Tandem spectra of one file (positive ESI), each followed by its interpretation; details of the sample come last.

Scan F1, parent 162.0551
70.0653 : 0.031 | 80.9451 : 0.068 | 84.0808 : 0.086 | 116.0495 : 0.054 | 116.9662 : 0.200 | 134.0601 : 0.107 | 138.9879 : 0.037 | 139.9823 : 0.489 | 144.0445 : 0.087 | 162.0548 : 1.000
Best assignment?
C9H8NO2+; most likely C9H7NO2 as [M+H]+. No structure assigned. Eluted at 101 s.

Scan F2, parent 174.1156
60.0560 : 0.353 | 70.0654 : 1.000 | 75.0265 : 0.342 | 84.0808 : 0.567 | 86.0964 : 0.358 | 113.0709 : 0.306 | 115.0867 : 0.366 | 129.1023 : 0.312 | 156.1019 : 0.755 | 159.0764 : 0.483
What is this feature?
No formula scored well. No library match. Eluted at 92 s.

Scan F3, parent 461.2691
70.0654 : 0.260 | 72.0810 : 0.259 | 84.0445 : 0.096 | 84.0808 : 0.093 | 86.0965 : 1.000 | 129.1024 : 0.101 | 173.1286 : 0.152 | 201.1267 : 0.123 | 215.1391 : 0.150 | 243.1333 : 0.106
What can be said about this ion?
Low-mass fragments fit 86.0965 C5H12N+, 84.0808 C5H10N+, 84.0445 C4H6NO+, 72.0810 C4H10N+, 70.0654 C4H8N+. Often a marker: 86.0965 (leucine or isoleucine immonium), 70.0654 (proline immonium); isomers are possible. No formula scored well. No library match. Eluted at 118 s.

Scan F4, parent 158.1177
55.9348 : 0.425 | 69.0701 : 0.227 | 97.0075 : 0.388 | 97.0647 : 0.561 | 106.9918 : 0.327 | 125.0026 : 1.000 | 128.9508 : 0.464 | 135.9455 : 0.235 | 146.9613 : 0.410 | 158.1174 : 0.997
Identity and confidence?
C8H16NO2+; most likely C8H15NO2 as [M+H]+. No structure assigned. Some main peaks are unassigned, so the spectrum may be mixed. Eluted at 110 s.

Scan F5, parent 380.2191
70.0654 : 0.175 (C4H8N+) | 72.0810 : 1.000 (C4H10N+) | 84.0809 : 0.074 (C5H10N+) | 86.0965 : 0.196 (C5H12N+) | 129.1024 : 0.064 (C6H13N2O+) | 136.0759 : 0.136 (C8H10NO+) | 171.1492 : 0.656 (C9H19N2O+) | 172.1527 : 0.072 | 182.0812 : 0.080 (C9H12NO3+ (C10H18N2O2 lost)) | 199.1444 : 0.247 (C10H19N2O2+ (C9H11NO3 lost))
What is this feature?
[M+H]+ of C19H29N3O5; a weak lead is Val-Val-Tyr, CC(C)C(N)C(=O)NC(C(=O)NC(Cc1ccc(O)cc1)C(=O)O)C(C)C or something close to it. Likely class: Polypeptides. Confidence 0.57. Eluted at 105 s.
Candidates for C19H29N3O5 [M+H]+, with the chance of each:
0.57 Val-Val-Tyr, CC(C)C(N)C(=O)NC(C(=O)NC(Cc1ccc(O)cc1)C(=O)O)C(C)C
0.43 none of these

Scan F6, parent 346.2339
70.0654 : 0.040 (C4H8N+) | 72.0810 : 0.108 (C4H10N+) | 86.0964 : 1.000 (C5H12N+) | 87.0997 : 0.059 | 199.1807 : 0.394 (C11H23N2O+ (C5H9NO4 lost)) | 200.1841 : 0.057 | 215.1390 : 0.056 (C10H19N2O3+ (C6H13NO2 lost)) | 227.1753 : 0.138 (C12H23N2O2+ (C4H9NO3 lost)) | 233.1492 : 0.038
Annotation?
[M+H]+ of C16H31N3O5; a weak lead is Leu-Leu-Thr, CC(C)CC(N)C(=O)NC(CC(C)C)C(=O)NC(C(=O)O)C(C)O or something close to it. Likely class: Polypeptides. Confidence 0.51. Eluted at 96 s.

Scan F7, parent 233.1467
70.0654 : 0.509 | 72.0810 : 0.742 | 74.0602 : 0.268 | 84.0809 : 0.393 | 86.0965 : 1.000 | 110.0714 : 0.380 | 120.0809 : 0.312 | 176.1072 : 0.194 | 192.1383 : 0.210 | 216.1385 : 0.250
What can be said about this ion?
No formula scored well. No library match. Eluted at 114 s.

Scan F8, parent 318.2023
70.0654 : 0.165 (C4H8N+) | 72.0810 : 0.304 (C4H10N+) | 86.0964 : 0.553 (C5H12N+) | 87.0553 : 0.123 (C3H7N2O+) | 143.1180 : 0.285 (C7H15N2O+ (C7H13NO4 lost)) | 150.0583 : 0.120 | 159.1127 : 1.000 (C7H15N2O2+ (C7H13NO3 lost)) | 160.1164 : 0.090 | 173.1285 : 0.363 (C8H17N2O2+ (C6H11NO3 lost)) | 187.1078 : 0.261 (C8H15N2O3+ (C6H13NO2 lost))
Identity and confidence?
[M+H]+ of C14H27N3O5; a weak lead is Ser-Val-Leu, CC(C)CC(NC(=O)C(NC(=O)C(N)CO)C(C)C)C(=O)O or something close to it. Likely class: Carboxylic acids and derivatives. Confidence 0.51. Eluted at 113 s.
Candidates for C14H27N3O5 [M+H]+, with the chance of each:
0.20 Ser-Val-Ile, CCC(C)C(NC(=O)C(NC(=O)C(N)CO)C(C)C)C(=O)O
0.15 Ser-Val-Leu, CC(C)CC(NC(=O)C(NC(=O)C(N)CO)C(C)C)C(=O)O
0.07 Ser-Leu-Val, CC(C)CC(NC(=O)C(N)CO)C(=O)NC(C(=O)O)C(C)C
0.58 none of these

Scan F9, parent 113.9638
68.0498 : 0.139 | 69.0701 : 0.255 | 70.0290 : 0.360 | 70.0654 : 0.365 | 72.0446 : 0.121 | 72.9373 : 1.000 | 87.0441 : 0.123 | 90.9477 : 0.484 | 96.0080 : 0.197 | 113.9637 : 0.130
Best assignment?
Likely iron adduct ion: FeC2H4NO+. Confidence 0.97. Eluted at 93 s.

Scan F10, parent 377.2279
70.0653 : 0.434 (C4H8N+) | 72.0810 : 0.243 (C4H10N+) | 86.0964 : 0.650 (C5H12N+) | 96.0443 : 0.133 (C5H6NO+) | 120.0808 : 0.142 (C8H10N+) | 164.1070 : 0.458 (C10H14NO+) | 166.1226 : 0.182 (C10H16NO+) | 200.1276 : 0.345 (C10H18NO3+ (C7H15NO4 lost)) | 323.1959 : 1.000 (C17H27N2O4+ (3 H2O lost)) | 324.1990 : 0.230
Which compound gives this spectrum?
C17H33N2O7+; most likely C17H32N2O7 as [M+H]+. No structure assigned. Confidence 0.88. Eluted at 119 s.

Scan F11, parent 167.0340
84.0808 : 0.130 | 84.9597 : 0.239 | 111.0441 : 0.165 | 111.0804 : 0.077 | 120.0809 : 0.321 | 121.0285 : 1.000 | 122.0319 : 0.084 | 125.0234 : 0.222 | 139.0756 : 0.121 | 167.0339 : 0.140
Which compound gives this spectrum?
Mass differences fit C2H2O to 125.0234, CH2O2 to 121.0285. No formula scored well. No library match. Eluted at 100 s.

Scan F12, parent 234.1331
70.0654 : 0.200 (C4H8N+ (C6H12O5 lost)) | 72.0810 : 0.163 (C4H10N+ (C6H10O5 lost)) | 74.0602 : 0.147 (C3H8NO+ (C7H12O4 lost)) | 84.0808 : 0.139 (C5H10N+ (C5H10O5 lost)) | 86.0964 : 0.283 (C5H12N+ (C5H8O5 lost)) | 104.0706 : 1.000 (C4H10NO2+ (C6H10O3 lost)) | 110.0713 : 0.104 | 208.0605 : 0.242 | 216.1226 : 0.100 (C10H18NO4+ (H2O lost)) | 234.1329 : 0.105 (C10H20NO5+ (precursor))
What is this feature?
[M+H]+ of C10H19NO5; best candidate, uncertain: Methyl pantothenate, COC(=O)CCNC(=O)C(O)C(C)(C)CO. Likely class: Carboxylic acids and derivatives. Confidence 0.55. Eluted at 93 s.
Candidates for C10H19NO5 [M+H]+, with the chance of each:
0.55 Methyl pantothenate, COC(=O)CCNC(=O)C(O)C(C)(C)CO
0.03 CC(CC(=O)O)NC(=O)C(O)C(C)(C)CO
0.42 none of these

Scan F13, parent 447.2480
70.0654 : 0.328 (C4H8N+) | 72.0810 : 0.755 (C4H10N+) | 86.0965 : 1.000 (C5H12N+) | 116.0706 : 0.140 (C5H10NO2+) | 132.1021 : 0.146 (C6H14NO2+) | 136.0759 : 0.140 (C8H10NO+) | 201.1236 : 0.332 (C9H17N2O3+) | 219.1339 : 0.211 (C9H19N2O4+) | 229.1179 : 0.187 (C10H17N2O4+) | 249.1592 : 0.227 (C14H21N2O2+ (C5H14N2O6 lost))
What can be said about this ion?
C19H35N4O8+; most likely C19H34N4O8 as [M+H]+. No structure assigned. Likely class: Polypeptides. Confidence 0.90. Eluted at 106 s.
Candidates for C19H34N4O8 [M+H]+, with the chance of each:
0.08 CCC(C)C(NC(=O)C(CO)NC(=O)C(CC(=O)O)NC(=O)C(N)CC(C)C)C(=O)O (in silico)
0.04 CC(C)CC(N)C(=O)NC(CC(=O)O)C(=O)NC(CO)C(=O)NC(CC(C)C)C(=O)O (in silico)
0.88 none of these

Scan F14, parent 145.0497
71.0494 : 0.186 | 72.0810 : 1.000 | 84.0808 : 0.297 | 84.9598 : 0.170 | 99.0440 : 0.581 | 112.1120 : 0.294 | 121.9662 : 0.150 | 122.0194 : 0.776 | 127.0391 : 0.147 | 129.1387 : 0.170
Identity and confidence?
Mass differences fit H2O to 127.0391, CH2O2 to 99.0440, C2H2O3 to 71.0494. Low-mass fragments fit 71.0494 C4H7O+. No formula scored well. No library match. Eluted at 97 s.

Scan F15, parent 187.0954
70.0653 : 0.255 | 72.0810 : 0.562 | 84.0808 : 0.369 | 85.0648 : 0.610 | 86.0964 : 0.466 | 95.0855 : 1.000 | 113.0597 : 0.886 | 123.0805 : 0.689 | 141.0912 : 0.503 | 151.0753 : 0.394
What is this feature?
Mass differences fit 2 H2O to 151.0753, CH2O2 + H2O to 123.0805. Low-mass fragments fit 141.0912 C8H13O2+, 95.0855 C7H11+, 84.0808 C5H10N+, 70.0653 C4H8N+. Often a marker: 84.0808 (lysine or pipecolate immonium), 70.0653 (proline immonium); isomers are possible. No formula scored well. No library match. Eluted at 111 s.

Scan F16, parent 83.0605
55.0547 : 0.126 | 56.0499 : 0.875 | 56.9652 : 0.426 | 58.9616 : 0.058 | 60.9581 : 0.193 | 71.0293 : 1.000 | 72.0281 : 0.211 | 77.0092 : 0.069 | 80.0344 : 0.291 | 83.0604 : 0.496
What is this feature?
The ion is C4H7N2+. This scan alone may not settle the call. Some main peaks are unassigned, so the spectrum may be mixed. Eluted at 119 s.

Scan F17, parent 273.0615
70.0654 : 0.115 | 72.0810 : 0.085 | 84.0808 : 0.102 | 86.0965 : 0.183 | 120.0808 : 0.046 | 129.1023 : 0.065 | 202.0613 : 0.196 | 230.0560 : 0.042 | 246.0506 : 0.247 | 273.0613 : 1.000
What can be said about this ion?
Reads as metal adduct ion. Confidence 0.66. Eluted at 118 s.

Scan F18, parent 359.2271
70.0654 : 0.265 (C4H8N+) | 72.0810 : 0.507 (C4H10N+) | 84.0445 : 0.128 (C4H6NO+) | 84.0808 : 0.241 (C5H10N+) | 86.0965 : 1.000 (C5H12N+) | 118.0863 : 0.169 (C5H12NO2+) | 129.1024 : 0.336 (C6H13N2O+) | 132.1021 : 0.324 (C6H14NO2+) | 182.1290 : 0.162 (C9H16N3O+ (C7H15NO4 lost)) | 183.1131 : 0.285 (C9H15N2O2+ (C7H16N2O3 lost))
Identity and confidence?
[M+H]+ of C16H30N4O5; a weak lead is Gln-Val-Leu, CC(C)CC(NC(=O)C(NC(=O)C(N)CCC(N)=O)C(C)C)C(=O)O or something close to it. Confidence 0.51. Eluted at 110 s.
Candidates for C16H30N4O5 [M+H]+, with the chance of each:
0.18 Gln-Val-Leu, CC(C)CC(NC(=O)C(NC(=O)C(N)CCC(N)=O)C(C)C)C(=O)O
0.10 Gln-Val-Ile, CCC(C)C(NC(=O)C(NC(=O)C(N)CCC(N)=O)C(C)C)C(=O)O
0.05 Gln-Leu-Val, CC(C)CC(NC(=O)C(N)CCC(N)=O)C(=O)NC(C(=O)O)C(C)C
0.67 none of these

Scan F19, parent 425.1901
70.0654 : 0.698 (C4H8N+) | 72.0810 : 0.513 (C4H10N+) | 86.0965 : 1.000 (C5H12N+) | 110.0713 : 0.315 | 116.0707 : 0.564 (C5H10NO2+) | 120.0809 : 0.488 (C8H10N+) | 136.0759 : 0.306 (C8H10NO+) | 264.1268 : 0.374 (C17H16N2O+•) | 341.1495 : 0.823 (C19H21N2O4+ (CH8O4 lost)) | 389.1705 : 0.830 (C20H25N2O6+ (2 H2O lost))
Identity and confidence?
C20H29N2O8+; most likely C20H28N2O8 as [M+H]+. No structure assigned. Likely class: Carboxylic acids and derivatives. Confidence 0.89. Eluted at 120 s.
Candidates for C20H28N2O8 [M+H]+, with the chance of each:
0.12 O=C(CNC(Cc1ccccc1)C(=O)N1CCCC1C(=O)O)C(O)C(O)C(O)CO (in silico)
0.04 O=C(O)C1CCCN1C(=O)C(Cc1ccccc1)NCC1(O)OC(CO)C(O)C1O (in silico)
0.84 none of these

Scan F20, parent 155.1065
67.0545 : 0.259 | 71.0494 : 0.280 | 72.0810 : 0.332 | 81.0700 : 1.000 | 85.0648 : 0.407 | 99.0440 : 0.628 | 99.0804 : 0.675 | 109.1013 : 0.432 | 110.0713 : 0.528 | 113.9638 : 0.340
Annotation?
Mass differences fit CH2O2 to 109.1013, C4H8 to 99.0440. Low-mass fragments fit 109.1013 C8H13+, 81.0700 C6H9+, 71.0494 C4H7O+, 67.0545 C5H7+. No formula scored well. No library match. Eluted at 114 s.

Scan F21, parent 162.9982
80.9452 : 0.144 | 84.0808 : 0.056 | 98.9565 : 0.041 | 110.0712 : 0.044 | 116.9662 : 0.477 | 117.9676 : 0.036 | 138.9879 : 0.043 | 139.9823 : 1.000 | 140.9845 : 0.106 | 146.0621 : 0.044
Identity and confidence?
Reads as inorganic or metal-containing ion. Confidence 0.80. Eluted at 95 s.

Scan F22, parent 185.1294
70.0654 : 0.254 (C4H8N+ (C5H9NO2 lost)) | 72.0810 : 0.262 (C4H10N+ (C5H7NO2 lost)) | 84.0444 : 0.284 (C4H6NO+ (C5H11NO lost)) | 84.0808 : 0.310 (C5H10N+ (C4H7NO2 lost)) | 85.0284 : 0.150 (C4H5O2+ (C5H12N2 lost)) | 86.0965 : 1.000 (C5H12N+ (C4H5NO2 lost)) | 125.0234 : 0.194 | 126.0551 : 0.457 (C6H8NO2+ (C3H9N lost)) | 139.0756 : 0.221 (C8H11O2+ (CH6N2 lost)) | 163.9402 : 0.119
Best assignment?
Tentative composition C9H17N2O2+. This scan alone may not settle the call. Confidence 0.79. Eluted at 105 s.

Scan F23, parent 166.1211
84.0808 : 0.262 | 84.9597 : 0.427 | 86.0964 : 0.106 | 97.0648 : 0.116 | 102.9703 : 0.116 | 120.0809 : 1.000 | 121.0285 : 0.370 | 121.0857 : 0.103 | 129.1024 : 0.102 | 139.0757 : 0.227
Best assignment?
Low-mass fragments fit 120.0809 C8H10N+, 86.0964 C5H12N+, 84.0808 C5H10N+. Often a marker: 120.0809 (phenylalanine immonium), 84.0808 (lysine or pipecolate immonium); isomers are possible. No formula scored well. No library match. Eluted at 98 s.

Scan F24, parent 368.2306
70.0654 : 0.206 (C4H8N+) | 72.0810 : 0.159 (C4H10N+) | 86.0964 : 0.382 (C5H12N+) | 110.0713 : 1.000 (C5H8N3+) | 136.0759 : 0.115 (C8H10NO+) | 209.1400 : 0.229 (C10H17N4O+ (C7H13NO3 lost)) | 223.1553 : 0.252 (C11H19N4O+ (C6H11NO3 lost)) | 237.1345 : 0.161 (C11H17N4O2+ (C6H13NO2 lost)) | 251.1501 : 0.267 (C12H19N4O2+ (C5H11NO2 lost)) | 368.2287 : 0.133 (C17H30N5O4+ (precursor))
What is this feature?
[M+H]+ of C17H29N5O4; a weak lead is CC(C)CC(N)C(=O)NC(Cc1cnc[nH]1)C(=O)NC(C(=O)O)C(C)C or something close to it. Confidence 0.51. Eluted at 115 s.

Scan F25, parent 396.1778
70.0654 : 0.263 (C4H8N+) | 72.0810 : 0.268 (C4H10N+) | 74.0602 : 0.176 (C3H8NO+) | 86.0965 : 0.490 (C5H12N+) | 101.0710 : 0.191 (C4H9N2O+) | 136.0759 : 0.294 (C8H10NO+) | 150.0913 : 0.282 (C9H12NO+) | 187.1443 : 1.000 (C9H19N2O2+) | 203.1057 : 0.224 | 343.1649 : 0.520
Annotation?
C18H26N3O7+; most likely C18H25N3O7 as [M+H]+. No structure assigned. This scan alone may not settle the call. Confidence 0.88. Eluted at 106 s.
Candidates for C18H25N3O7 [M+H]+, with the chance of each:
0.44 Thr-Glu-Phe, CC(O)C(N)C(=O)NC(CCC(=O)O)C(=O)NC(Cc1ccccc1)C(=O)O
0.05 Glu-Thr-Phe, CC(O)C(NC(=O)C(N)CCC(=O)O)C(=O)NC(Cc1ccccc1)C(=O)O
0.51 none of these

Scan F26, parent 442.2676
70.0654 : 1.000 (C4H8N+) | 72.0810 : 0.449 (C4H10N+) | 86.0965 : 0.444 (C5H12N+) | 120.0809 : 0.142 (C8H10N+) | 129.1023 : 0.105 (C6H13N2O+) | 136.0759 : 0.186 (C8H10NO+) | 169.1335 : 0.253 (C9H17N2O+) | 187.1079 : 0.416 (C8H15N2O3+) | 197.1286 : 0.123 (C10H17N2O2+) | 215.1390 : 0.539 (C10H19N2O3+)
What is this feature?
Tentative composition C20H36N5O6+. This ion alone may not settle the call. Confidence 0.84. Eluted at 107 s.

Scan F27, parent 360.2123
70.0654 : 0.070 (C4H8N+) | 72.0810 : 0.085 (C4H10N+) | 86.0965 : 1.000 (C5H12N+) | 87.0997 : 0.065 | 199.1807 : 0.376 (C11H23N2O+ (C5H7NO5 lost)) | 200.1280 : 0.172 (C10H18NO3+ (C6H12N2O3 lost)) | 227.1753 : 0.132 (C12H23N2O2+ (C4H7NO4 lost)) | 247.1285 : 0.067 (C10H19N2O5+ (C6H11NO lost)) | 307.1642 : 0.090 (C16H23N2O4+ (2 H2O + NH3 lost)) | 325.1750 : 0.054 (C16H25N2O5+ (H2O + NH3 lost))
What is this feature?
[M+H]+ of C16H29N3O6; a weak lead is Leu-Leu-Asp, CC(C)CC(N)C(=O)NC(CC(C)C)C(=O)NC(CC(=O)O)C(=O)O or something close to it. Confidence 0.51. Eluted at 94 s.
Candidates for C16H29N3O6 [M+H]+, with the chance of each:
0.30 Leu-Leu-Asp, CC(C)CC(N)C(=O)NC(CC(C)C)C(=O)NC(CC(=O)O)C(=O)O
0.07 Leu-Ile-Asp, CCC(C)C(NC(=O)C(N)CC(C)C)C(=O)NC(CC(=O)O)C(=O)O
0.05 Ile-Leu-Asp, CCC(C)C(N)C(=O)NC(CC(C)C)C(=O)NC(CC(=O)O)C(=O)O
0.05 Ile-Ile-Asp, CCC(C)C(N)C(=O)NC(C(=O)NC(CC(=O)O)C(=O)O)C(C)CC
0.53 none of these

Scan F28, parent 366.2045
70.0654 : 0.200 (C4H8N+) | 72.0810 : 0.511 (C4H10N+) | 86.0965 : 0.279 (C5H12N+) | 110.0714 : 0.164 (C5H8N3+) | 120.0809 : 1.000 (C8H10N+) | 136.0759 : 0.331 (C8H10NO+) | 219.1491 : 0.355 (C13H19N2O+ (C5H9NO4 lost)) | 247.1437 : 0.104 (C14H19N2O2+ (C4H9NO3 lost)) | 249.1270 : 0.149 (C16H15N3+•) | 249.1633 : 0.116
Annotation?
[M+H]+ of C18H27N3O5; probably Val-Phe-Thr, CC(C)C(N)C(=O)NC(Cc1ccccc1)C(=O)NC(C(=O)O)C(C)O or a near isomer. Likely class: Polypeptides. Confidence 0.70. Eluted at 94 s.
Candidates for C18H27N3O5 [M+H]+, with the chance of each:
0.70 Val-Phe-Thr, CC(C)C(N)C(=O)NC(Cc1ccccc1)C(=O)NC(C(=O)O)C(C)O
0.30 none of these

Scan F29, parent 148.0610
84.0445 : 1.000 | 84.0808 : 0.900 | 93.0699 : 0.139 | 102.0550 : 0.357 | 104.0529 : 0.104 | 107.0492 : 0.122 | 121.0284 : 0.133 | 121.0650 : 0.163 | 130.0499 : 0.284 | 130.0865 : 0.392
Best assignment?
C5H9NO4, seen as [M+H]+; assigned to glutamic acid, NC(CCC(=O)O)C(=O)O. Eluted at 98 s.

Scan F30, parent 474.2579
70.0654 : 0.243 (C4H8N+) | 72.0810 : 0.880 (C4H10N+) | 86.0965 : 1.000 (C5H12N+) | 120.0809 : 0.128 (C8H10N+) | 129.1026 : 0.122 (C6H13N2O+) | 136.0759 : 0.107 (C8H10NO+) | 183.1131 : 0.115 (C9H15N2O2+) | 201.1235 : 0.208 (C9H17N2O3+) | 229.1183 : 0.212 (C10H17N2O4+) | 243.1335 : 0.125 (C11H19N2O4+)
Identity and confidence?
C20H36N5O8+; most likely C20H35N5O8 as [M+H]+. No structure assigned. This scan alone may not settle the call. Confidence 0.87. Eluted at 103 s.

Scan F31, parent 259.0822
70.0653 : 0.018 | 84.0807 : 0.027 | 86.0964 : 0.038 | 129.1022 : 0.018 | 170.0712 : 0.036 (C10H8N3+ (C2H3NO3 lost)) | 188.0819 : 0.134 (C10H10N3O+ (C2HNO2 lost)) | 216.0771 : 0.023 (C11H10N3O2+ (HNCO lost)) | 232.0714 : 0.143 (C11H10N3O3+ (HCN lost)) | 233.0746 : 0.020 | 259.0819 : 1.000 (C12H11N4O3+ (precursor))
Which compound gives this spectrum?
C12H11N4O3+; most likely C12H10N4O3 as [M+H]+. No structure assigned. Likely class: Pteridines and derivatives. Confidence 0.85. Eluted at 121 s.
Candidates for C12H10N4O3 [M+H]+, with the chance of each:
0.17 11-hydroxylumichrome, Cc1cc2nc3[nH]c(=O)[nH]c(=O)c3nc2cc1CO
0.04 8-methoxy-7-methyl-1H-benzo[g]pteridine-2,4-dione, COc1cc2nc3[nH]c(=O)[nH]c(=O)c3nc2cc1C
0.03 8-(hydroxymethyl)-7-methyl-1H-benzo[g]pteridine-2,4-dione, Cc1cc2nc3c(=O)[nH]c(=O)nc-3[nH]c2cc1CO (in silico)
0.76 none of these

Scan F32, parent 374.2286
70.0653 : 0.080 (C4H8N+) | 72.0810 : 0.073 (C4H10N+) | 84.0808 : 0.039 | 86.0964 : 1.000 (C5H12N+) | 87.0997 : 0.058 | 148.0605 : 0.119 (C5H10NO4+) | 199.1806 : 0.397 (C11H23N2O+ (C6H9NO5 lost)) | 200.1841 : 0.060 | 227.1752 : 0.168 (C12H23N2O2+ (C5H9NO4 lost)) | 261.1440 : 0.079 (C11H21N2O5+ (C6H11NO lost))
Identity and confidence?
[M+H]+ of C17H31N3O6; a weak lead is Ile-Ile-Glu, CCC(C)C(N)C(=O)NC(C(=O)NC(CCC(=O)O)C(=O)O)C(C)CC or something close to it. Confidence 0.51. Eluted at 103 s.
Candidates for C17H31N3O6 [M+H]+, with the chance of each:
0.16 Ile-Ile-Glu, CCC(C)C(N)C(=O)NC(C(=O)NC(CCC(=O)O)C(=O)O)C(C)CC
0.10 Leu-Leu-Glu, CC(C)CC(N)C(=O)NC(CC(C)C)C(=O)NC(CCC(=O)O)C(=O)O
0.07 Ile-Leu-Glu, CCC(C)C(N)C(=O)NC(CC(C)C)C(=O)NC(CCC(=O)O)C(=O)O
0.05 Leu-Ile-Glu, CCC(C)C(NC(=O)C(N)CC(C)C)C(=O)NC(CCC(=O)O)C(=O)O
0.62 none of these

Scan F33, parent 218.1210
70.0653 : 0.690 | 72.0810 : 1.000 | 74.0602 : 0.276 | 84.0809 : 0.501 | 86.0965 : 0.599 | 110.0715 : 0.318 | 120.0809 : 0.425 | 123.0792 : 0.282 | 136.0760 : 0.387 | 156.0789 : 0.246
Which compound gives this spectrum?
Low-mass fragments fit 86.0965 C5H12N+, 84.0809 C5H10N+, 74.0602 C3H8NO+, 72.0810 C4H10N+, 70.0653 C4H8N+. Often a marker: 86.0965 (leucine or isoleucine immonium), 84.0809 (lysine or pipecolate immonium), 70.0653 (proline immonium); isomers are possible. Tentative formulas, best first: C10H20NO2S+ 0.50. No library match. Eluted at 94 s.

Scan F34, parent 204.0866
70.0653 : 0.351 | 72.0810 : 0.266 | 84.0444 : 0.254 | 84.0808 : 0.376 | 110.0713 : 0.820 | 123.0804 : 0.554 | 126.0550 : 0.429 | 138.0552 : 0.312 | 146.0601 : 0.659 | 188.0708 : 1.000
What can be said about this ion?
Tentative composition C8H14NO5+. Eluted at 95 s.

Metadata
Sample origin: Mus musculus
Acquired on: Q-Exactive
Preparation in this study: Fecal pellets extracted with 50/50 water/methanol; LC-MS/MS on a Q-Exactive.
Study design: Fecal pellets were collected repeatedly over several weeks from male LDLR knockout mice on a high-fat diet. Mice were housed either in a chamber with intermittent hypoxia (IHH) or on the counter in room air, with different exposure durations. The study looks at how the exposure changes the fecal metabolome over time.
Time: collection 13
Extract: 50/50 water/methanol
Setting: On counter
Cage: 4
Treatment: room air control
Material: feces
Medium: high-fat diet
Latitude and longitude as deposited: 32.84 N, 117.26 W
Genotype: LDLR knockout
Dose: 8 weeks
Dataset: Mouse Fecal Metabolites
Tags: Mouse, Fecal, Feces
